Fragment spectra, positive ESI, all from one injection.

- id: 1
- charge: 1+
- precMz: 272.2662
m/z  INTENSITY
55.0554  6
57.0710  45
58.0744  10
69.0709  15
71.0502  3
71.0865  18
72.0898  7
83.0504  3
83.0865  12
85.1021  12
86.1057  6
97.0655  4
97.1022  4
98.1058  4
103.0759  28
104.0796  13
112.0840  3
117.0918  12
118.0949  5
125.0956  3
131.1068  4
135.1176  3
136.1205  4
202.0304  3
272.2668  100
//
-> C17H35O2+; most likely C17H34O2 as [M+H]+. No structure assigned. Class: Fatty Acyls. What was isolated is the M+1 isotope of that ion. Confidence 0.82. Retention 2.0 min.

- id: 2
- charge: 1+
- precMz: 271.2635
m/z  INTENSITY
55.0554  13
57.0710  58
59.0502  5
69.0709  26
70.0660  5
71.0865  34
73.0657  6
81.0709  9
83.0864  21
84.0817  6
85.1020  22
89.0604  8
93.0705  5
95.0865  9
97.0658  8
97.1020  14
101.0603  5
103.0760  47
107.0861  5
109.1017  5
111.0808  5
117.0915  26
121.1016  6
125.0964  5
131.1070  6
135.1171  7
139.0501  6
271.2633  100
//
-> Fragments with one fitting formula: 97.1020 C7H13+, 89.0604 C4H9O2+, 85.1020 C6H13+, 83.0864 C6H11+, 71.0865 C5H11+, 70.0660 C4H8N+, 69.0709 C5H9+, 59.0502 C3H7O+, 57.0710 C4H9+, 55.0554 C4H7+. No confident formula. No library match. Retention 2.1 min.

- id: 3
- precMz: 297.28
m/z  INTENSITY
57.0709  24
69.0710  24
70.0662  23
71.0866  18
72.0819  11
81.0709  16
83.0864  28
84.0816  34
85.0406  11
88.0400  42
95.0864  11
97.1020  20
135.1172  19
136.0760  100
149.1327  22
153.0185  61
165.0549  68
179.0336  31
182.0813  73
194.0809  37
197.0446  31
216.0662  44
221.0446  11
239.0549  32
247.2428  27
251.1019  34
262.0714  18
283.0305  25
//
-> Fragments with one fitting formula: 97.1020 C7H13+, 95.0864 C7H11+, 88.0400 C3H6NO2+, 85.0406 C3H5N2O+, 84.0816 C5H10N+, 83.0864 C6H11+, 81.0709 C6H9+, 72.0819 C4H10N+, 71.0866 C5H11+, 70.0662 C4H8N+, 69.0710 C5H9+, 57.0709 C4H9+. Commonly read as 84.0816 (lysine or pipecolate immonium), 70.0662 (proline immonium), though other structures fit. No confident formula. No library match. Retention 2.1 min.

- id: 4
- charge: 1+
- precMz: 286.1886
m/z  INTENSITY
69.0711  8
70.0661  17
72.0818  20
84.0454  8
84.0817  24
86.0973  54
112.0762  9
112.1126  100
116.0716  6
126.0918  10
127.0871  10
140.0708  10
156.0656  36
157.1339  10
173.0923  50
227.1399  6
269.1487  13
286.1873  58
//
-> Fragments with one fitting formula: 112.1126 C7H14N+, 86.0973 C5H12N+, 84.0817 C5H10N+, 84.0454 C4H6NO+, 72.0818 C4H10N+, 70.0661 C4H8N+, 69.0711 C5H9+. Commonly read as 86.0973 (leucine or isoleucine immonium), 84.0817 (lysine or pipecolate immonium), 70.0661 (proline immonium), though other structures fit. No confident formula. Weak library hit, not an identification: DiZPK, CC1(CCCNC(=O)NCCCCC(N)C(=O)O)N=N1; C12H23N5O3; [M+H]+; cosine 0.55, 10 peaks. Retention 2.1 min.

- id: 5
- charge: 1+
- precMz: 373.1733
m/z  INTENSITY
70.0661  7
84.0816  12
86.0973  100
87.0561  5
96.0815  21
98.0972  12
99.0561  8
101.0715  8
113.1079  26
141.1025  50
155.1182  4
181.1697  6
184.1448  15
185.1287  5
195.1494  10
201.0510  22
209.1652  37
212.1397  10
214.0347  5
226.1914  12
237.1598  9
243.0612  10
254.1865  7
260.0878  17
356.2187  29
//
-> Fragments with one fitting formula: 113.1079 C6H13N2+, 101.0715 C4H9N2O+, 99.0561 C4H7N2O+, 98.0972 C6H12N+, 86.0973 C5H12N+, 84.0816 C5H10N+, 70.0661 C4H8N+. Commonly read as 86.0973 (leucine or isoleucine immonium), though other structures fit. No confident formula. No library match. Retention 2.1 min.

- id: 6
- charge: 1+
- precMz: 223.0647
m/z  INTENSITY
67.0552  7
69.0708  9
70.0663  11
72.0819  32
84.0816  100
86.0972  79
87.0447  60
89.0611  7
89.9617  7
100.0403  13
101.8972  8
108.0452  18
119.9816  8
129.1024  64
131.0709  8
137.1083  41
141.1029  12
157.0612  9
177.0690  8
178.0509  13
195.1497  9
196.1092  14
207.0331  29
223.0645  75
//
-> Fragments with one fitting formula: 89.0611 C4H9O2+, 87.0447 C4H7O2+, 84.0816 C5H10N+, 70.0663 C4H8N+, 69.0708 C5H9+, 67.0552 C5H7+. Commonly read as 84.0816 (lysine or pipecolate immonium), though other structures fit. No confident formula. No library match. Retention 2.1 min.

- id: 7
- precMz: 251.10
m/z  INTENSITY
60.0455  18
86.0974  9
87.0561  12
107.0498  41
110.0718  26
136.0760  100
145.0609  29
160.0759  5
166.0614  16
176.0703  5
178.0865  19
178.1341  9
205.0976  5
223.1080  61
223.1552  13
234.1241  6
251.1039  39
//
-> Fragments with one fitting formula: 87.0561 C3H7N2O+, 86.0974 C5H12N+, 60.0455 C2H6NO+. No confident formula. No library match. Retention 2.1 min.

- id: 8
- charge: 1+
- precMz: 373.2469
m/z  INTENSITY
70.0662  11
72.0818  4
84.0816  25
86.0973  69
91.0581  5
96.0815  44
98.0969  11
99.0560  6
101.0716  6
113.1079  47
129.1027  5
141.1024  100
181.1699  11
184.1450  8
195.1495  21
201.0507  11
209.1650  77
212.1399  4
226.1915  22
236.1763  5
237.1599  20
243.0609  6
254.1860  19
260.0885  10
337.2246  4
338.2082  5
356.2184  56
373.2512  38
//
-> Fragments with one fitting formula: 113.1079 C6H13N2+, 101.0716 C4H9N2O+, 99.0560 C4H7N2O+, 98.0969 C6H12N+, 96.0815 C6H10N+, 86.0973 C5H12N+, 84.0816 C5H10N+, 70.0662 C4H8N+. Commonly read as 86.0973 (leucine or isoleucine immonium), 84.0816 (lysine or pipecolate immonium), though other structures fit. No confident formula. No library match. Retention 2.1 min.

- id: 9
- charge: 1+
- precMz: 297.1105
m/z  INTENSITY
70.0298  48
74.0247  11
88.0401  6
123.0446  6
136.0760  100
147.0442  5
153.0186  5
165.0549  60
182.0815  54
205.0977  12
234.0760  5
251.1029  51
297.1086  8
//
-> Fragments with one fitting formula: 88.0401 C3H6NO2+, 74.0247 C2H4NO2+, 70.0298 C3H4NO+. No confident formula. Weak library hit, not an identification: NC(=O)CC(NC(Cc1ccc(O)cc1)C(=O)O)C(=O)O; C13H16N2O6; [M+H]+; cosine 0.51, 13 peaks. Retention 2.1 min.

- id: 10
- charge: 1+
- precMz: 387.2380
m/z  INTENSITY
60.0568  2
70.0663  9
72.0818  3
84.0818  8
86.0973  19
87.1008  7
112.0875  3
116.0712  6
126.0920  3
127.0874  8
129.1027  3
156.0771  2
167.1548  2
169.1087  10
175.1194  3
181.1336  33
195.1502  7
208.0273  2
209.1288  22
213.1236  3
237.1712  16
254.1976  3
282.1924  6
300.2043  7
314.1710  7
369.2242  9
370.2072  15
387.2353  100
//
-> Fragments with one fitting formula: 116.0712 C5H10NO2+, 86.0973 C5H12N+, 84.0818 C5H10N+, 72.0818 C4H10N+, 70.0663 C4H8N+. Commonly read as 86.0973 (leucine or isoleucine immonium), 84.0818 (lysine or pipecolate immonium), 70.0663 (proline immonium), though other structures fit. No confident formula. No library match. Retention 2.2 min.

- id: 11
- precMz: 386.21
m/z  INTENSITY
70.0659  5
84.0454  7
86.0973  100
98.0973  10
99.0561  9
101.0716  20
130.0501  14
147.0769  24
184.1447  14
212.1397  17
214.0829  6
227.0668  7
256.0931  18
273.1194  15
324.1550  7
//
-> Fragments with one fitting formula: 101.0716 C4H9N2O+, 99.0561 C4H7N2O+, 98.0973 C6H12N+, 86.0973 C5H12N+, 84.0454 C4H6NO+, 70.0659 C4H8N+. Commonly read as 86.0973 (leucine or isoleucine immonium), though other structures fit. No confident formula. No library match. Retention 2.2 min.

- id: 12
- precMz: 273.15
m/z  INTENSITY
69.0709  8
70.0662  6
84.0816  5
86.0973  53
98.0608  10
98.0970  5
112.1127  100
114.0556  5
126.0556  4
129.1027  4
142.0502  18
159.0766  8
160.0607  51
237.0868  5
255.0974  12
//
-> Fragments with one fitting formula: 112.1127 C7H14N+, 98.0970 C6H12N+, 86.0973 C5H12N+, 70.0662 C4H8N+, 69.0709 C5H9+. Commonly read as 86.0973 (leucine or isoleucine immonium), though other structures fit. No confident formula. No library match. Retention 2.3 min.

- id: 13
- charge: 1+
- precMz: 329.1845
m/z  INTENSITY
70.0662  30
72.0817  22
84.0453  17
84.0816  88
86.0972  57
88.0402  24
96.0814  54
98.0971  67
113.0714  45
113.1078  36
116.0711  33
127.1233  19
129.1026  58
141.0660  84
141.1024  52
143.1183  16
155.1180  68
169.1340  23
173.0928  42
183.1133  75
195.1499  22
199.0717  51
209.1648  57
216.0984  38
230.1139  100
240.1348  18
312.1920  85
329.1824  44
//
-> Fragments with one fitting formula: 127.1233 C7H15N2+, 116.0711 C5H10NO2+, 113.1078 C6H13N2+, 98.0971 C6H12N+, 88.0402 C3H6NO2+, 86.0972 C5H12N+, 84.0816 C5H10N+, 84.0453 C4H6NO+, 72.0817 C4H10N+, 70.0662 C4H8N+. Commonly read as 86.0972 (leucine or isoleucine immonium), 84.0816 (lysine or pipecolate immonium), 84.0453 (glutamate or glutamine fragment), though other structures fit. No confident formula. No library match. Retention 2.3 min.

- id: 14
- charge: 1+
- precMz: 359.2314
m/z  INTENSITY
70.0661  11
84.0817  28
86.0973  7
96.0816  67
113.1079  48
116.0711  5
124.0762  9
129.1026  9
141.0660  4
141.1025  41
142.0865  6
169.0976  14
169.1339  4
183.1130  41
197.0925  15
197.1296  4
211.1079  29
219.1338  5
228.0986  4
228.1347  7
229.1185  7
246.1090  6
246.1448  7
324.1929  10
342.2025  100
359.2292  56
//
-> Fragments with one fitting formula: 113.1079 C6H13N2+, 96.0816 C6H10N+, 86.0973 C5H12N+, 84.0817 C5H10N+, 70.0661 C4H8N+. Commonly read as 84.0817 (lysine or pipecolate immonium), though other structures fit. No confident formula. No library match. Retention 2.4 min.

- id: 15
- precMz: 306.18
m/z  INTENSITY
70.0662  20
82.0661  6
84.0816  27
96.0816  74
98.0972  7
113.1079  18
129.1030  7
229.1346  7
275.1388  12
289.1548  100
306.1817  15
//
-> Fragments with one fitting formula: 113.1079 C6H13N2+, 98.0972 C6H12N+, 96.0816 C6H10N+, 84.0816 C5H10N+, 82.0661 C5H8N+, 70.0662 C4H8N+. Commonly read as 84.0816 (lysine or pipecolate immonium), 70.0662 (proline immonium), though other structures fit. No confident formula. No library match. Retention 2.4 min.

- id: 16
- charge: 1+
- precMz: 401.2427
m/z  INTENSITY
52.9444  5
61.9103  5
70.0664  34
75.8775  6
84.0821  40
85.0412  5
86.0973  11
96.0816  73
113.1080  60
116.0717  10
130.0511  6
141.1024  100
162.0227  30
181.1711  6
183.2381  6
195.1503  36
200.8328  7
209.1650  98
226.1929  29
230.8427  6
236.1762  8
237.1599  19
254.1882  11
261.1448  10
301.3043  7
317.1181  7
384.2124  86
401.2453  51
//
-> Fragments with one fitting formula: 116.0717 C5H10NO2+, 113.1080 C6H13N2+, 96.0816 C6H10N+, 86.0973 C5H12N+, 85.0412 C3H5N2O+, 84.0821 C5H10N+, 70.0664 C4H8N+. Commonly read as 84.0821 (lysine or pipecolate immonium), 70.0664 (proline immonium), though other structures fit. No confident formula. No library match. Retention 2.4 min.

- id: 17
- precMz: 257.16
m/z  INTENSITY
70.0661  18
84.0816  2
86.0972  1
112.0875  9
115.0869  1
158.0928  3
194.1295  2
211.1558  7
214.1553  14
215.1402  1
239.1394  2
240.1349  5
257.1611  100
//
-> Fragments with one fitting formula: 86.0972 C5H12N+, 84.0816 C5H10N+, 70.0661 C4H8N+. Commonly read as 70.0661 (proline immonium), though other structures fit. No confident formula. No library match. Retention 2.5 min.

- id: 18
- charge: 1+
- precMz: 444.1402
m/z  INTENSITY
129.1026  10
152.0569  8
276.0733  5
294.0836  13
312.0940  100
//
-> No confident formula. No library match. Retention 2.5 min.

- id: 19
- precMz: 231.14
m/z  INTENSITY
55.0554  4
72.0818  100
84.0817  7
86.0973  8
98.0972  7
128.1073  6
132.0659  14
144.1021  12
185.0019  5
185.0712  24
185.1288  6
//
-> Fragments with one fitting formula: 98.0972 C6H12N+, 86.0973 C5H12N+, 84.0817 C5H10N+, 72.0818 C4H10N+. No confident formula. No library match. Retention 2.5 min.

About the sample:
Sample origin: Streptomyces coelicolor
Instrument: Diones UltiMate 3000
Preparation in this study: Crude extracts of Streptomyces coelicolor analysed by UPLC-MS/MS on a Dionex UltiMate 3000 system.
Data set: Streptomyces data August 2019
MassIVE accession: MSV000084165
